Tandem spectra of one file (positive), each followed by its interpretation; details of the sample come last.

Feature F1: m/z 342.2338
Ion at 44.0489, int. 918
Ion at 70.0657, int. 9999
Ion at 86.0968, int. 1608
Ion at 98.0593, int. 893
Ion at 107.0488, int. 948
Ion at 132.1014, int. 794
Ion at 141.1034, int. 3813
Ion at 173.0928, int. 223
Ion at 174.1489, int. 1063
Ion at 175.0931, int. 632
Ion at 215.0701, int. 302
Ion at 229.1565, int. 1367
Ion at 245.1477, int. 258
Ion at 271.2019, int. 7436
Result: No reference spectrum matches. Formula: undetermined. By mass alone: 86.0968 C5H12N+, 70.0657 C4H8N+, 44.0489 C2H6N+. Retention time: 3.6 min.

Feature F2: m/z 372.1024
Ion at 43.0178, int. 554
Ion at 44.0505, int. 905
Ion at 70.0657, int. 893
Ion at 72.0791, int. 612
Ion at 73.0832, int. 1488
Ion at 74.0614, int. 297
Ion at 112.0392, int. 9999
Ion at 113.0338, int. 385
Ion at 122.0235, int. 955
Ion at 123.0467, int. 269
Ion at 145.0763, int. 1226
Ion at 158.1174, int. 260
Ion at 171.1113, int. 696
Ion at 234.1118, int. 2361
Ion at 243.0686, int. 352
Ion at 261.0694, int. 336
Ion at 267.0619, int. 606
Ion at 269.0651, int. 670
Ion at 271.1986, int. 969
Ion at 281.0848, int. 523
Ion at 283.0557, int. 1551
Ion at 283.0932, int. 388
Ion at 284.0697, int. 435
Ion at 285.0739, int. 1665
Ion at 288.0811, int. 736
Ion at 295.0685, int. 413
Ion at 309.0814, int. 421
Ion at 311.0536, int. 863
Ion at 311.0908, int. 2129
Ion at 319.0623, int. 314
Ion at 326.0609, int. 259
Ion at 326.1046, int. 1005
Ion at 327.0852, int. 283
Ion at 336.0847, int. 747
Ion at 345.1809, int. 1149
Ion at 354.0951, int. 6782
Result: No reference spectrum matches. Formula: undetermined. By mass alone: 112.0392 C5H6NO2+, 70.0657 C4H8N+, 43.0178 C2H3O+. Retention time: 3.6 min.

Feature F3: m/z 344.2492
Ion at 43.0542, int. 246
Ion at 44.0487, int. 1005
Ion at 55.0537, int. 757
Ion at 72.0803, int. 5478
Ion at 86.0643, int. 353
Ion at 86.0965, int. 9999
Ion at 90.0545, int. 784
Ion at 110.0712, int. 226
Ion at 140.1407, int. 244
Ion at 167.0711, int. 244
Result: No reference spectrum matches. Formula: undetermined. By mass alone: 90.0545 C3H8NO2+, 86.0965 C5H12N+, 72.0803 C4H10N+, 55.0537 C4H7+, 44.0487 C2H6N+. Retention time: 3.6 min.

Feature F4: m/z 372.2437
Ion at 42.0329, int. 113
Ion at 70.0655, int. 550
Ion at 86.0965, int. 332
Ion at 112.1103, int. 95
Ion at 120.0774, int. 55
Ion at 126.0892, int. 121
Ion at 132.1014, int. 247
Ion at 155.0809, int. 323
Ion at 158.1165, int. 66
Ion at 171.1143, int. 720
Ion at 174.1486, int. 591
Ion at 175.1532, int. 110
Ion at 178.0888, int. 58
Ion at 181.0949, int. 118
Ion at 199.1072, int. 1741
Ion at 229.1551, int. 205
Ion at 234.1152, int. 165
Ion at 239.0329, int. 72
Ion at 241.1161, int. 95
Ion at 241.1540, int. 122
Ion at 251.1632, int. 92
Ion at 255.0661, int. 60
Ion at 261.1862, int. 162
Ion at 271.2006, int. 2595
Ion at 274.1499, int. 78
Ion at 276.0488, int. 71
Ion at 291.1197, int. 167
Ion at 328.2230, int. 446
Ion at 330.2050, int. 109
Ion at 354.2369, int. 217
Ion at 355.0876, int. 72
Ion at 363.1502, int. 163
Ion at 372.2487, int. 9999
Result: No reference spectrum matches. Formula: undetermined. By mass alone: 86.0965 C5H12N+, 70.0655 C4H8N+. Retention time: 3.6 min.

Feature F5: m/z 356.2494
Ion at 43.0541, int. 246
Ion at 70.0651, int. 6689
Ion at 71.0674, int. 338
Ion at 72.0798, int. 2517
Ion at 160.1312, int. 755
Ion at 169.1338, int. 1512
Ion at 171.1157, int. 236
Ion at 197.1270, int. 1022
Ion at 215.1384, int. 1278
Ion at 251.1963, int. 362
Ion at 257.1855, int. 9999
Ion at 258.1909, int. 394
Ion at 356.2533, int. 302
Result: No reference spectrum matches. Formula: undetermined. By mass alone: 169.1338 C9H17N2O+, 72.0798 C4H10N+, 70.0651 C4H8N+. Retention time: 3.6 min.

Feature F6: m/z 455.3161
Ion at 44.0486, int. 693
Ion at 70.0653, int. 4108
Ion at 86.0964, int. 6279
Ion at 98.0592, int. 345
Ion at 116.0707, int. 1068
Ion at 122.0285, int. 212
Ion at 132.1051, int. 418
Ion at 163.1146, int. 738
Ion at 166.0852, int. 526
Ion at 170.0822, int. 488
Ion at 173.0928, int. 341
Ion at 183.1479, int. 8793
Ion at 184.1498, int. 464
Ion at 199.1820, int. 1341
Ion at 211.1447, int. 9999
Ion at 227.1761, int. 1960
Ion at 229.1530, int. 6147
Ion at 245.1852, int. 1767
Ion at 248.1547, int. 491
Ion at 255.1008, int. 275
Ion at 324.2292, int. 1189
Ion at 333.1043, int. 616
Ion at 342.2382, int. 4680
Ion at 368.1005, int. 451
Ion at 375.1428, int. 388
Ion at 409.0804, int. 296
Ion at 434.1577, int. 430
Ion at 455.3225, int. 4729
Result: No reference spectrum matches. Formula: undetermined. By mass alone: 116.0707 C5H10NO2+, 86.0964 C5H12N+, 70.0653 C4H8N+, 44.0486 C2H6N+. Retention time: 3.7 min.

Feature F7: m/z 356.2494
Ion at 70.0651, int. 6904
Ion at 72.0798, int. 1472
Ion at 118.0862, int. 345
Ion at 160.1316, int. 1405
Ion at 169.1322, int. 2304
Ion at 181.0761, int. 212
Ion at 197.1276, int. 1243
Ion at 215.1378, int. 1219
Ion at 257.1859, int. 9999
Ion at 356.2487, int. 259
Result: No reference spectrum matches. Formula: undetermined. By mass alone: 72.0798 C4H10N+, 70.0651 C4H8N+. Retention time: 3.6 min.

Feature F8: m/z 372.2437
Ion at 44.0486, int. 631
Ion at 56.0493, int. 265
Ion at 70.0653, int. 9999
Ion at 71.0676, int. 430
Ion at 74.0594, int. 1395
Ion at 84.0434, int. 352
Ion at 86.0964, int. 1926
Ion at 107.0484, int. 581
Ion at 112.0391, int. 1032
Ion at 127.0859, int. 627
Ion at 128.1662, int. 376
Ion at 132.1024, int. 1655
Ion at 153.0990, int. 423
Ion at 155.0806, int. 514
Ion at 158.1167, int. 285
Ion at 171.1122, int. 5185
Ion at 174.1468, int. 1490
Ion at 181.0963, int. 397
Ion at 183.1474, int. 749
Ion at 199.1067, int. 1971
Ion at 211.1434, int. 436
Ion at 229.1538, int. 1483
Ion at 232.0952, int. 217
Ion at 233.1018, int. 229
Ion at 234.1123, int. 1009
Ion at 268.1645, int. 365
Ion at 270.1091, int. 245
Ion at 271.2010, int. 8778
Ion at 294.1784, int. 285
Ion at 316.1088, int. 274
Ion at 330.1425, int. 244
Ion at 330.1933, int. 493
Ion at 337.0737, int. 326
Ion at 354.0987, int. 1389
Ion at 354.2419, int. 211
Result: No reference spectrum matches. Formula: undetermined. By mass alone: 132.1024 C6H14NO2+, 112.0391 C5H6NO2+, 86.0964 C5H12N+, 74.0594 C3H8NO+, 70.0653 C4H8N+, 44.0486 C2H6N+. Retention time: 3.6 min.

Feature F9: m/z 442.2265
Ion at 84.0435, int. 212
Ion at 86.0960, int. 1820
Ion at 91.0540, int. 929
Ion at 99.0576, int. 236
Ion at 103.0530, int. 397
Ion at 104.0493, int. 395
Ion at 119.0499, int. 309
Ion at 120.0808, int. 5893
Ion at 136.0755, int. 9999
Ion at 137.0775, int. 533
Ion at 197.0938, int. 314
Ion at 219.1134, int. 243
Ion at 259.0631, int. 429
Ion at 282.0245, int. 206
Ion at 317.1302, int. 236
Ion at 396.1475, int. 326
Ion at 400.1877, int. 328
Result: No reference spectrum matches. Formula: undetermined. By mass alone: 120.0808 C8H10N+, 91.0540 C7H7+, 86.0960 C5H12N+. Retention time: 3.6 min.

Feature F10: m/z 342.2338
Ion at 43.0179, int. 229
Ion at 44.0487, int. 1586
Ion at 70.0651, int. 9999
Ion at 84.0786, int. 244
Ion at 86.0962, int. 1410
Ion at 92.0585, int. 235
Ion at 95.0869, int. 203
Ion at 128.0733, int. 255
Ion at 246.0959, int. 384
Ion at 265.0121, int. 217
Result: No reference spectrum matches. Formula: undetermined. By mass alone: 86.0962 C5H12N+, 70.0651 C4H8N+, 44.0487 C2H6N+. Retention time: 3.6 min.

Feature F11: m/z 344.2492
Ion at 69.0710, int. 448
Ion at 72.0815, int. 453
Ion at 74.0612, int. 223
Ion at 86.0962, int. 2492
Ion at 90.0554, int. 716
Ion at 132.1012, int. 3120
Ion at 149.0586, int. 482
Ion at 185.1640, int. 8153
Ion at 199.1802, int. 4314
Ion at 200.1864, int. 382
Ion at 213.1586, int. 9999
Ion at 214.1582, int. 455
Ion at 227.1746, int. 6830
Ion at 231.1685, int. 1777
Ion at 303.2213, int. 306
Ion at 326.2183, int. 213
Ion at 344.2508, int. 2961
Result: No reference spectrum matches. Formula: undetermined. By mass alone: 90.0554 C3H8NO2+, 86.0962 C5H12N+. Retention time: 3.6 min.

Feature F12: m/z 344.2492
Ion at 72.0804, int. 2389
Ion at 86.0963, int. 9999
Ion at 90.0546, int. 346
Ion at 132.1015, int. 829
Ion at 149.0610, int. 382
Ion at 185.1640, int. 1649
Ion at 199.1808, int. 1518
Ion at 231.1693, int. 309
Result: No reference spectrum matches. Formula: undetermined. By mass alone: 86.0963 C5H12N+, 72.0804 C4H10N+. Retention time: 3.6 min.

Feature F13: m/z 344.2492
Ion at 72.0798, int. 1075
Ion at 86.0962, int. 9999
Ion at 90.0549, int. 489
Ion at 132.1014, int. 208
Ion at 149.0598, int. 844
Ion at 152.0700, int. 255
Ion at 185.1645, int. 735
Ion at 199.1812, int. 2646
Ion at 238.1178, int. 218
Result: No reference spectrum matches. Formula: undetermined. By mass alone: 86.0962 C5H12N+, 72.0798 C4H10N+. Retention time: 3.6 min.

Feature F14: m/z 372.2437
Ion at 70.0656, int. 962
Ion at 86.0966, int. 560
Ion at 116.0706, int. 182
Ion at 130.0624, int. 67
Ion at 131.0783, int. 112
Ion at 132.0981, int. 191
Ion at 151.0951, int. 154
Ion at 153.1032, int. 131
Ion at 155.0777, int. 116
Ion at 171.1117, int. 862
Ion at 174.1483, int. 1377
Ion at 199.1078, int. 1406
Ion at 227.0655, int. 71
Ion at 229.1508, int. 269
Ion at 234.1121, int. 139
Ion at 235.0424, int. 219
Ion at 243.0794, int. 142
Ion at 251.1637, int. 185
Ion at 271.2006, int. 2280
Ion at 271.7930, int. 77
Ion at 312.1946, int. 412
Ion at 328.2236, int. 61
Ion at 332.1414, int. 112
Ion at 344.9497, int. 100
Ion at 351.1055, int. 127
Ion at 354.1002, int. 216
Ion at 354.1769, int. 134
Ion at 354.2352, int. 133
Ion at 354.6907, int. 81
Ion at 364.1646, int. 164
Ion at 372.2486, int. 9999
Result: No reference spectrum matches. Formula: undetermined. By mass alone: 116.0706 C5H10NO2+, 86.0966 C5H12N+, 70.0656 C4H8N+. Retention time: 3.6 min.

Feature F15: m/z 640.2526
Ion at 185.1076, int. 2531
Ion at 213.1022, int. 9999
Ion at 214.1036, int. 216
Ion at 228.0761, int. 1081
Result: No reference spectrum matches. Formula candidates: C25H42N3O16+, score 0.13. Retention time: 3.7 min.

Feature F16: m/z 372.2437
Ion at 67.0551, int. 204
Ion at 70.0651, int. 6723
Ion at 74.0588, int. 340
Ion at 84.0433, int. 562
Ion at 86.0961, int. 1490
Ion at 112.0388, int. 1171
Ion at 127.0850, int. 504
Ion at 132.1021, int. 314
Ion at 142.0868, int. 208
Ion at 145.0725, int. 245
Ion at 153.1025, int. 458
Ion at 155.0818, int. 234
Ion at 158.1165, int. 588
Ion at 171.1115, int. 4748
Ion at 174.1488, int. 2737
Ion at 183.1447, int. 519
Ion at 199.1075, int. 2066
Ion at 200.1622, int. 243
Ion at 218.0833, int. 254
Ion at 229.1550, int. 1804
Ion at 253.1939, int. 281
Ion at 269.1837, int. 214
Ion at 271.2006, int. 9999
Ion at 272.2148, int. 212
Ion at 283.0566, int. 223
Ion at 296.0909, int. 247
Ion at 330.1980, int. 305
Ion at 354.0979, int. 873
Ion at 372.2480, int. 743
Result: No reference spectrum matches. Formula: undetermined. By mass alone: 112.0388 C5H6NO2+, 86.0961 C5H12N+, 70.0651 C4H8N+. Retention time: 3.6 min.

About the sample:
Species: Penicillium atrosanguineum
Mass spectrometer: 6545 Q-TOF LC/MS
Preparation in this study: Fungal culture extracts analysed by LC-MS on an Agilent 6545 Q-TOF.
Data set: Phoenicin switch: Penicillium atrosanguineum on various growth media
